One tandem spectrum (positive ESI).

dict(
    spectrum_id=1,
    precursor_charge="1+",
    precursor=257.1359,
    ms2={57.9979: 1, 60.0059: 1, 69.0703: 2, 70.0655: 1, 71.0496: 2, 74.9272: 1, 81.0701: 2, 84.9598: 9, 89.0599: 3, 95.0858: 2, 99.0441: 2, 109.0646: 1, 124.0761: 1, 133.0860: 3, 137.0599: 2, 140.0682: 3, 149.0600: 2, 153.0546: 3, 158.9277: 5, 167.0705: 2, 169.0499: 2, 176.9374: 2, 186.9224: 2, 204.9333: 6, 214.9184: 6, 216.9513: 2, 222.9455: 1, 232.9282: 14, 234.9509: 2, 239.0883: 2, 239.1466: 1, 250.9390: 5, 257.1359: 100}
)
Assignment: Ion formula probably C11H22NaO5+. This ion alone may not settle the call. It comes off at 0.5 min.

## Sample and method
Mass spectrometer: Q Exactive
Sample: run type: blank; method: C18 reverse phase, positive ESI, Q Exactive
Tags: SEED, untargeted metabolomics, fecal
